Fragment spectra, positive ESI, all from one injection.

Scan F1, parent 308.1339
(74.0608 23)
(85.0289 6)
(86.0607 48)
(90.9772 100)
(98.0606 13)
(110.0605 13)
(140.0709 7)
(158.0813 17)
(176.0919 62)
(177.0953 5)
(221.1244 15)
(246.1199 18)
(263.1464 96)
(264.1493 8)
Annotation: Ion formula probably C12H22NO8+. The call may need more than this one scan. tR 0.6 min.

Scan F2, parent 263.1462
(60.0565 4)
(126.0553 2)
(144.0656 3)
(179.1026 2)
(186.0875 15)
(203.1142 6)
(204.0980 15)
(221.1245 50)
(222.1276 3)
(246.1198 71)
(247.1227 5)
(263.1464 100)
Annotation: Tentatively Streptidine, NC(N)=NC1C(O)C(O)C(O)C(N=C(N)N)C1O (C8H18N6O4, [M+H]+). tR 0.5 min.
Structure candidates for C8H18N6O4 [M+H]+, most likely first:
- Streptidine, NC(N)=NC1C(O)C(O)C(O)C(N=C(N)N)C1O: 54%
- NN=CNC1C(O)C(O)C(O)C(N=C(N)N)C1O: 5%
- other: 41%
Peak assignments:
- 186.0875 C7H12N3O3+ (CH7N3O lost)
- 203.1142 C7H15N4O3+ (CH4N2O lost)
- 204.0980 C7H14N3O4+ (CH5N3 lost)
- 221.1245 C7H17N4O4+ (CH2N2 lost)
- 246.1198 C8H16N5O4+ (NH3 lost)
- 263.1464 precursor

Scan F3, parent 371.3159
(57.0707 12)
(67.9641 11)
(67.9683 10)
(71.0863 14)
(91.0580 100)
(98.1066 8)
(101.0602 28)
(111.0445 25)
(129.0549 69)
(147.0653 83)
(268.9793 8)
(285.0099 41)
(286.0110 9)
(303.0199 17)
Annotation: Ion formula C22H43O4+; adduct and structure open. tR 0.5 min.
Peak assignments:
- 57.0707 C4H9+
- 71.0863 C5H11+
- 101.0602 C5H9O2+
- 111.0445 C6H7O2+
- 129.0549 C6H9O3+
- 147.0653 C6H11O4+

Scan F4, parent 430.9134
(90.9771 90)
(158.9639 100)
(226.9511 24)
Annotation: Reads as salt cluster ion (C6H6O12Na7+). tR 0.6 min.

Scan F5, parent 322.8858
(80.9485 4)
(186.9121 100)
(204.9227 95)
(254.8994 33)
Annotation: Likely inorganic or metal-containing ion. tR 0.6 min.

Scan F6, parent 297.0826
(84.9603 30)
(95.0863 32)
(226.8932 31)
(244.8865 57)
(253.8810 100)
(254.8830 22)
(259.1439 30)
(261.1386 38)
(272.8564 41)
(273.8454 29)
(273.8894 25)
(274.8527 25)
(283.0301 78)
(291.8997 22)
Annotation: By mass alone: 95.0863 C7H11+. tR 0.5 min.

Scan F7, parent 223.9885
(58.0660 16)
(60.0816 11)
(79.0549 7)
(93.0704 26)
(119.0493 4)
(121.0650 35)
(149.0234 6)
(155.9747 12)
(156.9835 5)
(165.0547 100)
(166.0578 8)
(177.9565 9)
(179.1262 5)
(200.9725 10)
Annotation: Unassigned. tR 0.5 min.

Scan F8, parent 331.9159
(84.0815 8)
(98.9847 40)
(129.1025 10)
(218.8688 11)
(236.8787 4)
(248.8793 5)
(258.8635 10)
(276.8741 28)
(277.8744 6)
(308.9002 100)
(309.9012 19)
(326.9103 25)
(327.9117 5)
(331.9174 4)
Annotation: By mass alone: 129.1025 C6H13N2O+, 84.0815 C5H10N+. tR 0.5 min.

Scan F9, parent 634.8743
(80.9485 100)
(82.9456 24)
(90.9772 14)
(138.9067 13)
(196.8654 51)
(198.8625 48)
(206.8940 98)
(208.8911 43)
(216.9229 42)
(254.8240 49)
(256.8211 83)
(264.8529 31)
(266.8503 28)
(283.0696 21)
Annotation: Likely inorganic or metal-containing ion. tR 0.6 min.

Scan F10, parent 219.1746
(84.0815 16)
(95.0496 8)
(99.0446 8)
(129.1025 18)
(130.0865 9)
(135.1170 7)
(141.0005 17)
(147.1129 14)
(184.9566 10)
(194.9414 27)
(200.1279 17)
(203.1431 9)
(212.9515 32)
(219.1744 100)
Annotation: By mass alone: 135.1170 C10H15+, 95.0496 C6H7O+. tR 0.5 min.

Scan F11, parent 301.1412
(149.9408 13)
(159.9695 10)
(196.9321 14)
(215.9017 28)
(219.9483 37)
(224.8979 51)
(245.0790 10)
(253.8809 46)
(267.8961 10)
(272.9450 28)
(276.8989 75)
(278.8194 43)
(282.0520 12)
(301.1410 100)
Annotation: Ion formula probably C16H22NaO4+. Another ion of the same compound would help confirm this. tR 0.5 min.

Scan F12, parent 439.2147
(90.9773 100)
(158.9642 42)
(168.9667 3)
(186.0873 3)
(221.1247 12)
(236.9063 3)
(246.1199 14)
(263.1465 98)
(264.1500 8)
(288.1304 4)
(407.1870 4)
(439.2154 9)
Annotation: Ion formula C15H31N6O9+; adduct and structure open. A better scan would help confirm this. Some main peaks are unassigned, so the spectrum may be mixed. tR 0.6 min.

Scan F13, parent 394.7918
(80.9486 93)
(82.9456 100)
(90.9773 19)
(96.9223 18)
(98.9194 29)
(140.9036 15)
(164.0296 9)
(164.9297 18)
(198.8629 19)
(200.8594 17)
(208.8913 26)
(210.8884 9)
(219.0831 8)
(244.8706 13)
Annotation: Likely inorganic or metal-containing ion. tR 0.6 min.

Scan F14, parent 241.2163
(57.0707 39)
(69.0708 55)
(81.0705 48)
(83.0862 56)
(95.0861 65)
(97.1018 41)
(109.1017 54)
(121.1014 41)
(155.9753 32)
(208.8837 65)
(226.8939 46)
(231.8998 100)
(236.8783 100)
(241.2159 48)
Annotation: Ion formula C15H29O2+; adduct and structure open. tR 0.4 min.
Peak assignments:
- 57.0707 C4H9+
- 69.0708 C5H9+
- 81.0705 C6H9+
- 83.0862 C6H11+
- 95.0861 C7H11+
- 97.1018 C7H13+
- 109.1017 C8H13+
- 121.1014 C9H13+
- 241.2159 precursor

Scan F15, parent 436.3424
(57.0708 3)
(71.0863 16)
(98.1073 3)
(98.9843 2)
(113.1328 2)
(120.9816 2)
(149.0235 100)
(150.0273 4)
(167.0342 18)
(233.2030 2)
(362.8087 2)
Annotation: Ion C26H46NO4+, likely [M+NH4]+ of C26H42O4; structure open. tR 0.5 min.
Structure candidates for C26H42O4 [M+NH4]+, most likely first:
- Dinonyl phthalate, CCCCCCCCCOC(=O)c1ccccc1C(=O)OCCCCCCCCC: 11%
- Octyl decyl phthalate, CCCCCCCCCCOC(=O)c1ccccc1C(=O)OCCCCCCCC: 5%
- 1-O-heptyl 2-O-undecyl benzene-1,2-dicarboxylate, CCCCCCCCCCCOC(=O)c1ccccc1C(=O)OCCCCCCC: 4%
- bis(2-ethylheptyl) benzene-1,2-dicarboxylate, CCCCCC(CC)COC(=O)c1ccccc1C(=O)OCC(CC)CCCCC: 3%
- other: 77%
Peak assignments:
- 71.0863 C5H11+
- 149.0235 C8H5O3+
- 167.0342 C8H7O4+

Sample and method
Acquired on: Q Exactive Plus
This injection: run type: pooled QC
Study: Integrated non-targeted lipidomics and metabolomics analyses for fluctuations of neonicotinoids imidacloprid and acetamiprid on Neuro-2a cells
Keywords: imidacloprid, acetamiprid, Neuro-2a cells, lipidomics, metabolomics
